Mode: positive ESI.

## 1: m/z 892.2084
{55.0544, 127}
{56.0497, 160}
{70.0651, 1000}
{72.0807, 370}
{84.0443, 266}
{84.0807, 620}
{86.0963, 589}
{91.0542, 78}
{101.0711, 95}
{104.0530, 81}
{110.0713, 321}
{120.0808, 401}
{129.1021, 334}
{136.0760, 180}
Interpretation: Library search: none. No confident formula. Fragments with one fitting formula: 136.0760 C8H10NO+, 129.1021 C6H13N2O+, 120.0808 C8H10N+, 110.0713 C5H8N3+, 101.0711 C4H9N2O+, 91.0542 C7H7+, 86.0963 C5H12N+, 84.0807 C5H10N+, 84.0443 C4H6NO+, 72.0807 C4H10N+, 70.0651 C4H8N+, 56.0497 C3H6N+, 55.0544 C4H7+. Commonly read as 136.0760 (tyrosine immonium), 120.0808 (phenylalanine immonium), 110.0713 (histidine immonium), though other structures fit. Eluted at 5.4 min.

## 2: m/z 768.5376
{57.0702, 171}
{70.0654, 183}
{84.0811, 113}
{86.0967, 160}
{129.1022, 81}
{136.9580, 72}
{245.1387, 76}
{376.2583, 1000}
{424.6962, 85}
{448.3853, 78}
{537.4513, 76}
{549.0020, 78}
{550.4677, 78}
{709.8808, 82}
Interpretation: Best ion formula, uncertain: C42H70N7O6+. This ion alone may not settle the call. Eluted at 6.4 min.
Peak formulas, by exact mass: m/z 57.0702 C4H9+; m/z 70.0654 C4H8N+; m/z 84.0811 C5H10N+; m/z 86.0967 C5H12N+; m/z 129.1022 C6H13N2O+; m/z 376.2583 C21H34N3O3+; m/z 448.3853 C22H50N5O4+; m/z 550.4677 C31H60N5O3+

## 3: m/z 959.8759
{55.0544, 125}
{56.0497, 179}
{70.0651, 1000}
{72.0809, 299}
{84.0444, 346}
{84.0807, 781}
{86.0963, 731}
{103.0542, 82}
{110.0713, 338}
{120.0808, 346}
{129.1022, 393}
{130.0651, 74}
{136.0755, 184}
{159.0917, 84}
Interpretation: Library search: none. No confident formula. Fragments with one fitting formula: 159.0917 C10H11N2+, 136.0755 C8H10NO+, 130.0651 C9H8N+, 129.1022 C6H13N2O+, 120.0808 C8H10N+, 110.0713 C5H8N3+, 103.0542 C8H7+, 86.0963 C5H12N+, 84.0807 C5H10N+, 84.0444 C4H6NO+, 72.0809 C4H10N+, 70.0651 C4H8N+, 56.0497 C3H6N+, 55.0544 C4H7+. Commonly read as 136.0755 (tyrosine immonium), 120.0808 (phenylalanine immonium), 110.0713 (histidine immonium), though other structures fit. Eluted at 5.4 min.

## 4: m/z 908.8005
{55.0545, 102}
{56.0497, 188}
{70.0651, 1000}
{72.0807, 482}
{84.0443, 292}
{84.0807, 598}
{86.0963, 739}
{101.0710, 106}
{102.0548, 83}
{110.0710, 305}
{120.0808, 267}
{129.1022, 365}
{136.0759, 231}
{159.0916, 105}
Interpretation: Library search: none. No confident formula. Fragments with one fitting formula: 159.0916 C10H11N2+, 136.0759 C8H10NO+, 129.1022 C6H13N2O+, 120.0808 C8H10N+, 110.0710 C5H8N3+, 102.0548 C4H8NO2+, 101.0710 C4H9N2O+, 86.0963 C5H12N+, 84.0807 C5H10N+, 84.0443 C4H6NO+, 72.0807 C4H10N+, 70.0651 C4H8N+, 56.0497 C3H6N+, 55.0545 C4H7+. Commonly read as 136.0759 (tyrosine immonium), 120.0808 (phenylalanine immonium), 110.0710 (histidine immonium), though other structures fit. Eluted at 5.4 min.

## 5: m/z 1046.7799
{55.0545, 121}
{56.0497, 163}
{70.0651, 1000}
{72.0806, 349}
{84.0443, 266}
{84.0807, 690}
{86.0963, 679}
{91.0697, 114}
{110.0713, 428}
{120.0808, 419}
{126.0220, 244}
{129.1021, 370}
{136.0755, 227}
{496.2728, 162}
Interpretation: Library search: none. No confident formula. Fragments with one fitting formula: 136.0755 C8H10NO+, 129.1021 C6H13N2O+, 120.0808 C8H10N+, 110.0713 C5H8N3+, 86.0963 C5H12N+, 84.0807 C5H10N+, 84.0443 C4H6NO+, 72.0806 C4H10N+, 70.0651 C4H8N+, 56.0497 C3H6N+, 55.0545 C4H7+. Commonly read as 136.0755 (tyrosine immonium), 120.0808 (phenylalanine immonium), 110.0713 (histidine immonium), though other structures fit. Eluted at 5.3 min.

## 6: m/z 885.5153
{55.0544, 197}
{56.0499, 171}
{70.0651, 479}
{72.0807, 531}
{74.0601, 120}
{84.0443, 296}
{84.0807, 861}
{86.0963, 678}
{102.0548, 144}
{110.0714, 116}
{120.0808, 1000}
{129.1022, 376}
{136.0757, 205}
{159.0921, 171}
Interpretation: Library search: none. No confident formula. Fragments with one fitting formula: 159.0921 C10H11N2+, 136.0757 C8H10NO+, 129.1022 C6H13N2O+, 120.0808 C8H10N+, 110.0714 C5H8N3+, 102.0548 C4H8NO2+, 86.0963 C5H12N+, 84.0807 C5H10N+, 84.0443 C4H6NO+, 74.0601 C3H8NO+, 72.0807 C4H10N+, 70.0651 C4H8N+, 56.0499 C3H6N+, 55.0544 C4H7+. Commonly read as 159.0921 (tryptophan immonium), 136.0757 (tyrosine immonium), 120.0808 (phenylalanine immonium), though other structures fit. Eluted at 6.1 min.

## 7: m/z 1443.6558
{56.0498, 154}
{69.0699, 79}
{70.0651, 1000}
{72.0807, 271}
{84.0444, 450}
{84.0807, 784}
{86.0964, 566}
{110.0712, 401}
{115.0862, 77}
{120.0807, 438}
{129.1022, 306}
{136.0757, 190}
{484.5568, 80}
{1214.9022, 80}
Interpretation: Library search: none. No confident formula. Fragments with one fitting formula: 136.0757 C8H10NO+, 129.1022 C6H13N2O+, 120.0807 C8H10N+, 115.0862 C5H11N2O+, 110.0712 C5H8N3+, 86.0964 C5H12N+, 84.0807 C5H10N+, 84.0444 C4H6NO+, 72.0807 C4H10N+, 70.0651 C4H8N+, 69.0699 C5H9+, 56.0498 C3H6N+. Commonly read as 136.0757 (tyrosine immonium), 120.0807 (phenylalanine immonium), 110.0712 (histidine immonium), though other structures fit. Eluted at 5.3 min.

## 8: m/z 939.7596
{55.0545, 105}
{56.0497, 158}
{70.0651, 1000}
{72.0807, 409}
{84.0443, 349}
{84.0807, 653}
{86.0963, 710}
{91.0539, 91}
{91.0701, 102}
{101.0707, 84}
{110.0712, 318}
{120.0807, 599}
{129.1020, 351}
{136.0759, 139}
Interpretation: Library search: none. No confident formula. Fragments with one fitting formula: 136.0759 C8H10NO+, 129.1020 C6H13N2O+, 120.0807 C8H10N+, 110.0712 C5H8N3+, 101.0707 C4H9N2O+, 91.0539 C7H7+, 86.0963 C5H12N+, 84.0807 C5H10N+, 84.0443 C4H6NO+, 72.0807 C4H10N+, 70.0651 C4H8N+, 56.0497 C3H6N+, 55.0545 C4H7+. Commonly read as 120.0807 (phenylalanine immonium), 110.0712 (histidine immonium), 86.0963 (leucine or isoleucine immonium), though other structures fit. Eluted at 5.3 min.

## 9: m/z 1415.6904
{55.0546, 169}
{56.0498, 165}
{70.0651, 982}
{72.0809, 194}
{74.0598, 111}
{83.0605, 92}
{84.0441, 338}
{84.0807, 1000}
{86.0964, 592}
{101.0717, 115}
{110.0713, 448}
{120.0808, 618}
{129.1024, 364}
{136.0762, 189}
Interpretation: Best ion formula, uncertain: C72H96ClN14O14+. Eluted at 5.3 min.
Peak formulas, by exact mass: m/z 55.0546 C4H7+; m/z 56.0498 C3H6N+; m/z 70.0651 C4H8N+; m/z 72.0809 C4H10N+; m/z 74.0598 C3H8NO+; m/z 83.0605 C4H7N2+; m/z 84.0441 C4H6NO+; m/z 84.0807 C5H10N+; m/z 86.0964 C5H12N+; m/z 101.0717 C4H9N2O+; m/z 110.0713 C5H8N3+; m/z 120.0808 C8H10N+; m/z 129.1024 C6H13N2O+; m/z 136.0762 C8H10NO+

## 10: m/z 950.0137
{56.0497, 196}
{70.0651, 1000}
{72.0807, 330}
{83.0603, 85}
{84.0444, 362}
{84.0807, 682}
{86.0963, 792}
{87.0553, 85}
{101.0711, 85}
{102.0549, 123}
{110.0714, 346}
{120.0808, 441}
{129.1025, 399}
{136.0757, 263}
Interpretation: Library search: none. No confident formula. Fragments with one fitting formula: 136.0757 C8H10NO+, 129.1025 C6H13N2O+, 120.0808 C8H10N+, 110.0714 C5H8N3+, 102.0549 C4H8NO2+, 101.0711 C4H9N2O+, 87.0553 C3H7N2O+, 86.0963 C5H12N+, 84.0807 C5H10N+, 84.0444 C4H6NO+, 83.0603 C4H7N2+, 72.0807 C4H10N+, 70.0651 C4H8N+, 56.0497 C3H6N+. Commonly read as 136.0757 (tyrosine immonium), 120.0808 (phenylalanine immonium), 110.0714 (histidine immonium), though other structures fit. Eluted at 5.3 min.

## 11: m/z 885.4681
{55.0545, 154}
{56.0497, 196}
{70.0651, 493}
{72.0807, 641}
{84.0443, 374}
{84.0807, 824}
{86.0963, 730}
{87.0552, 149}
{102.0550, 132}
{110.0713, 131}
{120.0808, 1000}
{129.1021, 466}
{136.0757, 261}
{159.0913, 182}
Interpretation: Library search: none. No confident formula. Fragments with one fitting formula: 159.0913 C10H11N2+, 136.0757 C8H10NO+, 129.1021 C6H13N2O+, 120.0808 C8H10N+, 110.0713 C5H8N3+, 102.0550 C4H8NO2+, 87.0552 C3H7N2O+, 86.0963 C5H12N+, 84.0807 C5H10N+, 84.0443 C4H6NO+, 72.0807 C4H10N+, 70.0651 C4H8N+, 56.0497 C3H6N+, 55.0545 C4H7+. Commonly read as 159.0913 (tryptophan immonium), 136.0757 (tyrosine immonium), 120.0808 (phenylalanine immonium), though other structures fit. Eluted at 5.5 min.

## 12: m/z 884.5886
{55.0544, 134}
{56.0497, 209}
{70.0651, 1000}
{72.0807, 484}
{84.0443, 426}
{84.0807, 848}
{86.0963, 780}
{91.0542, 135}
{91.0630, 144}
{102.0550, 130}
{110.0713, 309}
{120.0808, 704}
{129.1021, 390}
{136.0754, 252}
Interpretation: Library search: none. No confident formula. Fragments with one fitting formula: 136.0754 C8H10NO+, 129.1021 C6H13N2O+, 120.0808 C8H10N+, 110.0713 C5H8N3+, 102.0550 C4H8NO2+, 91.0542 C7H7+, 86.0963 C5H12N+, 84.0807 C5H10N+, 84.0443 C4H6NO+, 72.0807 C4H10N+, 70.0651 C4H8N+, 56.0497 C3H6N+, 55.0544 C4H7+. Commonly read as 136.0754 (tyrosine immonium), 120.0808 (phenylalanine immonium), 110.0713 (histidine immonium), though other structures fit. Eluted at 5.3 min.

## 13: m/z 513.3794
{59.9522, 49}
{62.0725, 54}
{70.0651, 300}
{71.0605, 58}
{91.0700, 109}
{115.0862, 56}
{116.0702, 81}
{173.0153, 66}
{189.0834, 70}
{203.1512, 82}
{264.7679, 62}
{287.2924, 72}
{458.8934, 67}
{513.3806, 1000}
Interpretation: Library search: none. No confident formula. Fragments with one fitting formula: 116.0702 C5H10NO2+, 115.0862 C5H11N2O+, 71.0605 C3H7N2+, 70.0651 C4H8N+. Commonly read as 70.0651 (proline immonium), though other structures fit. Eluted at 6.8 min.

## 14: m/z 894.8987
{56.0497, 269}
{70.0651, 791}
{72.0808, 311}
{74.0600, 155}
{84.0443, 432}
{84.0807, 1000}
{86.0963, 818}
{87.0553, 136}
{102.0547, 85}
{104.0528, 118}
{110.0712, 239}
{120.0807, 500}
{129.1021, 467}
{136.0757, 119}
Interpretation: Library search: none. No confident formula. Fragments with one fitting formula: 136.0757 C8H10NO+, 129.1021 C6H13N2O+, 120.0807 C8H10N+, 110.0712 C5H8N3+, 102.0547 C4H8NO2+, 87.0553 C3H7N2O+, 86.0963 C5H12N+, 84.0807 C5H10N+, 84.0443 C4H6NO+, 74.0600 C3H8NO+, 72.0808 C4H10N+, 70.0651 C4H8N+, 56.0497 C3H6N+. Commonly read as 120.0807 (phenylalanine immonium), 110.0712 (histidine immonium), 86.0963 (leucine or isoleucine immonium), though other structures fit. Eluted at 5.5 min.

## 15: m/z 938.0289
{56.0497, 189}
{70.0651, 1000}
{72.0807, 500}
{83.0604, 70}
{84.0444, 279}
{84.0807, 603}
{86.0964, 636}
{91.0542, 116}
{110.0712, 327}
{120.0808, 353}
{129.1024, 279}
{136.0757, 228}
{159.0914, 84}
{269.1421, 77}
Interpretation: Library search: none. No confident formula. Fragments with one fitting formula: 159.0914 C10H11N2+, 136.0757 C8H10NO+, 129.1024 C6H13N2O+, 120.0808 C8H10N+, 110.0712 C5H8N3+, 91.0542 C7H7+, 86.0964 C5H12N+, 84.0807 C5H10N+, 84.0444 C4H6NO+, 83.0604 C4H7N2+, 72.0807 C4H10N+, 70.0651 C4H8N+, 56.0497 C3H6N+. Commonly read as 136.0757 (tyrosine immonium), 120.0808 (phenylalanine immonium), 110.0712 (histidine immonium), though other structures fit. Eluted at 5.4 min.

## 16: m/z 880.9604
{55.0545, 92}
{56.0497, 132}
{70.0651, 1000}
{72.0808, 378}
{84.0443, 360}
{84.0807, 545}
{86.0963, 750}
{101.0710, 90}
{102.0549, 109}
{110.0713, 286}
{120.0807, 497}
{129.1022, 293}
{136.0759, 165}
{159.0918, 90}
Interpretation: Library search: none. No confident formula. Fragments with one fitting formula: 159.0918 C10H11N2+, 136.0759 C8H10NO+, 129.1022 C6H13N2O+, 120.0807 C8H10N+, 110.0713 C5H8N3+, 102.0549 C4H8NO2+, 101.0710 C4H9N2O+, 86.0963 C5H12N+, 84.0807 C5H10N+, 84.0443 C4H6NO+, 72.0808 C4H10N+, 70.0651 C4H8N+, 56.0497 C3H6N+, 55.0545 C4H7+. Commonly read as 136.0759 (tyrosine immonium), 120.0807 (phenylalanine immonium), 110.0713 (histidine immonium), though other structures fit. Eluted at 5.4 min.

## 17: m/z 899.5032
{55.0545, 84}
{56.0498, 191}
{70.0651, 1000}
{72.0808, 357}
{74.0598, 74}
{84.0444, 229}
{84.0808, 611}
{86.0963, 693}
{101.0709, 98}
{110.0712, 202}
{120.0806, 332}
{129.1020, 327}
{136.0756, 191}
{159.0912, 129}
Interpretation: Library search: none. No confident formula. Fragments with one fitting formula: 159.0912 C10H11N2+, 136.0756 C8H10NO+, 129.1020 C6H13N2O+, 120.0806 C8H10N+, 110.0712 C5H8N3+, 101.0709 C4H9N2O+, 86.0963 C5H12N+, 84.0808 C5H10N+, 84.0444 C4H6NO+, 74.0598 C3H8NO+, 72.0808 C4H10N+, 70.0651 C4H8N+, 56.0498 C3H6N+, 55.0545 C4H7+. Commonly read as 136.0756 (tyrosine immonium), 120.0806 (phenylalanine immonium), 110.0712 (histidine immonium), though other structures fit. Eluted at 5.4 min.

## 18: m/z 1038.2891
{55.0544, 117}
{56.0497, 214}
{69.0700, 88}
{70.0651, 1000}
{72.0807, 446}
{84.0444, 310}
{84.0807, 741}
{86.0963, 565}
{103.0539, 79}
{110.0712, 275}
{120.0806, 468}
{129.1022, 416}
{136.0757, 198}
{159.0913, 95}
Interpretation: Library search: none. No confident formula. Fragments with one fitting formula: 159.0913 C10H11N2+, 136.0757 C8H10NO+, 129.1022 C6H13N2O+, 120.0806 C8H10N+, 110.0712 C5H8N3+, 103.0539 C8H7+, 86.0963 C5H12N+, 84.0807 C5H10N+, 84.0444 C4H6NO+, 72.0807 C4H10N+, 70.0651 C4H8N+, 69.0700 C5H9+, 56.0497 C3H6N+, 55.0544 C4H7+. Commonly read as 136.0757 (tyrosine immonium), 120.0806 (phenylalanine immonium), 110.0712 (histidine immonium), though other structures fit. Eluted at 5.4 min.

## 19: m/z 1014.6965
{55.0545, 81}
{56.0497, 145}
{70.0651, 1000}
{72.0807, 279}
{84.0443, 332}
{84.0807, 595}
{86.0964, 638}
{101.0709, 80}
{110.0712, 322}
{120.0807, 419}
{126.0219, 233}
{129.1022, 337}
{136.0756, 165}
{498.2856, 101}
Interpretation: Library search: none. No confident formula. Fragments with one fitting formula: 136.0756 C8H10NO+, 129.1022 C6H13N2O+, 120.0807 C8H10N+, 110.0712 C5H8N3+, 101.0709 C4H9N2O+, 86.0964 C5H12N+, 84.0807 C5H10N+, 84.0443 C4H6NO+, 72.0807 C4H10N+, 70.0651 C4H8N+, 56.0497 C3H6N+, 55.0545 C4H7+. Commonly read as 136.0756 (tyrosine immonium), 120.0807 (phenylalanine immonium), 110.0712 (histidine immonium), though other structures fit. Eluted at 5.3 min.

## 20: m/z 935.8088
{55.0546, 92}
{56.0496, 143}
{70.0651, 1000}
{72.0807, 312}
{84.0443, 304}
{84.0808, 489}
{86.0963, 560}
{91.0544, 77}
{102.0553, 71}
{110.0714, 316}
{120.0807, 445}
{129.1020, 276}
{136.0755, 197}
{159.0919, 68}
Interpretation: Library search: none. No confident formula. Fragments with one fitting formula: 159.0919 C10H11N2+, 136.0755 C8H10NO+, 129.1020 C6H13N2O+, 120.0807 C8H10N+, 110.0714 C5H8N3+, 102.0553 C4H8NO2+, 91.0544 C7H7+, 86.0963 C5H12N+, 84.0808 C5H10N+, 84.0443 C4H6NO+, 72.0807 C4H10N+, 70.0651 C4H8N+, 56.0496 C3H6N+, 55.0546 C4H7+. Commonly read as 136.0755 (tyrosine immonium), 120.0807 (phenylalanine immonium), 110.0714 (histidine immonium), though other structures fit. Eluted at 5.4 min.

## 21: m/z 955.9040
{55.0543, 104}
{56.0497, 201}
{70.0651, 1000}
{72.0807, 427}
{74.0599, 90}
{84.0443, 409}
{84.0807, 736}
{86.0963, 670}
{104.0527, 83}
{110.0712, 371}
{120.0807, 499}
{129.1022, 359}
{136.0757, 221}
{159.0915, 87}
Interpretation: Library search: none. No confident formula. Fragments with one fitting formula: 159.0915 C10H11N2+, 136.0757 C8H10NO+, 129.1022 C6H13N2O+, 120.0807 C8H10N+, 110.0712 C5H8N3+, 86.0963 C5H12N+, 84.0807 C5H10N+, 84.0443 C4H6NO+, 74.0599 C3H8NO+, 72.0807 C4H10N+, 70.0651 C4H8N+, 56.0497 C3H6N+, 55.0543 C4H7+. Commonly read as 136.0757 (tyrosine immonium), 120.0807 (phenylalanine immonium), 110.0712 (histidine immonium), though other structures fit. Eluted at 5.3 min.

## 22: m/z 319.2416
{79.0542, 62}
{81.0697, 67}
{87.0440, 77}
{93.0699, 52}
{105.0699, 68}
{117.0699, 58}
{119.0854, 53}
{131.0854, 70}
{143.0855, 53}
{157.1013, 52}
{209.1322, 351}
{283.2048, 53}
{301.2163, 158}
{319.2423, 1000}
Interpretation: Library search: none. No confident formula. Fragments with one fitting formula: 157.1013 C12H13+, 143.0855 C11H11+, 131.0854 C10H11+, 119.0854 C9H11+, 117.0699 C9H9+, 105.0699 C8H9+, 93.0699 C7H9+, 87.0440 C4H7O2+, 81.0697 C6H9+, 79.0542 C6H7+. Eluted at 5.6 min.

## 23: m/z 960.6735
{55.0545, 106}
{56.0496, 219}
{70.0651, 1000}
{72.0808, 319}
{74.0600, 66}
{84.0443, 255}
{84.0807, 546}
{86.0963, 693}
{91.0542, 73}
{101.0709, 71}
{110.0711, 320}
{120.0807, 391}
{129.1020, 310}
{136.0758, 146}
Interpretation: Tentatively the lipid CAR 18:2;O3 (C25H45NO7, [2M+NH4]+). This ion alone may not settle the call. Eluted at 5.3 min.
Peak formulas, by exact mass: m/z 55.0545 C4H7+; m/z 56.0496 C3H6N+; m/z 70.0651 C4H8N+; m/z 72.0808 C4H10N+; m/z 74.0600 C3H8NO+; m/z 84.0443 C4H6NO+; m/z 84.0807 C5H10N+; m/z 86.0963 C5H12N+; m/z 91.0542 C7H7+; m/z 101.0709 C4H9N2O+; m/z 110.0711 C5H8N3+; m/z 120.0807 C8H10N+; m/z 129.1020 C6H13N2O+; m/z 136.0758 C8H10NO+

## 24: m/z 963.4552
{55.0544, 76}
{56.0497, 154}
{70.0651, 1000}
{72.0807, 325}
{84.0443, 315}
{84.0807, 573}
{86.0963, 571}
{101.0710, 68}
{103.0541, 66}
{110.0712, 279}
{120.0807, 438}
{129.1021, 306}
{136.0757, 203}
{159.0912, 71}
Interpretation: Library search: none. No confident formula. Fragments with one fitting formula: 159.0912 C10H11N2+, 136.0757 C8H10NO+, 129.1021 C6H13N2O+, 120.0807 C8H10N+, 110.0712 C5H8N3+, 103.0541 C8H7+, 101.0710 C4H9N2O+, 86.0963 C5H12N+, 84.0807 C5H10N+, 84.0443 C4H6NO+, 72.0807 C4H10N+, 70.0651 C4H8N+, 56.0497 C3H6N+, 55.0544 C4H7+. Commonly read as 136.0757 (tyrosine immonium), 120.0807 (phenylalanine immonium), 110.0712 (histidine immonium), though other structures fit. Eluted at 5.3 min.

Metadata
Species: Mus musculus
Instrument: Q Exactive
Preparation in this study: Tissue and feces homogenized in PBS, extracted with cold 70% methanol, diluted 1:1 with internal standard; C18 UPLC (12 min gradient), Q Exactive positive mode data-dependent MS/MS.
Run details: material: ileum; extract: 70% methanol
Study: BAAT knockout mouse metabolome
